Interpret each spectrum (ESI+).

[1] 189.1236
86.098/36 = C5H12N+ (loss of C3H5NO3)
87.101/7
108.050/7
132.102/47 = C6H14NO2+ (loss of C2H3NO)
143.082/8 = C6H11N2O2+ (loss of C2H6O)
143.117/35 = C7H15N2O+ (loss of CH2O2)
148.115/9
168.088/10
176.038/9
189.125/100 = C8H17N2O3+ (precursor)
What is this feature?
[M+H]+ of C8H16N2O3; a weak lead is Gly-Leu, CC(C)CC(NC(=O)CN)C(=O)O or something close to it. Class: Carboxylic acids and derivatives. (p = 0.57). RT 1.0 min.
Candidates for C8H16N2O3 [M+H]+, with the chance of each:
57% Gly-Leu, CC(C)CC(NC(=O)CN)C(=O)O
10% Gly-Ile, CCC(C)C(NC(=O)CN)C(=O)O
5% H-Gly-NLE-OH, CCCCC(NC(=O)CN)C(=O)O
28% other

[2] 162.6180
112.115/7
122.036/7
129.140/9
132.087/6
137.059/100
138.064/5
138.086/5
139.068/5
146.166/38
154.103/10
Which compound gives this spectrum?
No confident match or formula. RT 1.0 min.

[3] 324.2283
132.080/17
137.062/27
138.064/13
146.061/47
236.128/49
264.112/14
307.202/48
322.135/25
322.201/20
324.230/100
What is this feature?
Best ion formula, uncertain: C17H30N3O3+. RT 1.1 min.

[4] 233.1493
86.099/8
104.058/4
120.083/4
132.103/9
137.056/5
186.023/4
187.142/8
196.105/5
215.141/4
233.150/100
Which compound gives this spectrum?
Likely formula C10H20N2O4 ([M+H]+, ion C10H21N2O4+). RT 1.1 min.

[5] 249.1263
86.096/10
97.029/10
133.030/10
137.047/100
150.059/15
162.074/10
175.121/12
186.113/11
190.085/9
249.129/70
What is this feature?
Small ions: 86.096 C5H12N+. RT 1.1 min.

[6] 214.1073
86.094/6
147.113/11
152.064/6
154.088/10
178.087/10 = C10H12NO2+ (loss of 2 H2O)
185.111/6
196.096/100 = C10H14NO3+ (loss of H2O)
197.101/13
198.081/8
214.107/50 = C10H16NO4+ (precursor)
Annotation?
Likely formula C10H15NO4 ([M+H]+, ion C10H16NO4+). (p = 0.81). RT 1.1 min.

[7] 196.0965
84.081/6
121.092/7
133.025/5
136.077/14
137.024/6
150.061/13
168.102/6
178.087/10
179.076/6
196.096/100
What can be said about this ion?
Best ion formula, uncertain: C10H14NO3+. RT 1.2 min.

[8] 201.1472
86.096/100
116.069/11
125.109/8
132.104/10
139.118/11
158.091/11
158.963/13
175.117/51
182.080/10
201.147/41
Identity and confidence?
Not annotated. RT 1.2 min.

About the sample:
Sample origin: Mus musculus
Instrument: Bruker impact HD (Q-TOF)
Preparation in this study: Untargeted LC-MS/MS on a Bruker impact HD Q-TOF of extracts from maternal and fetal tissues, serum, urine, feces and cecal content.
This injection: time: embryonic day 17.5; material: cecum
Data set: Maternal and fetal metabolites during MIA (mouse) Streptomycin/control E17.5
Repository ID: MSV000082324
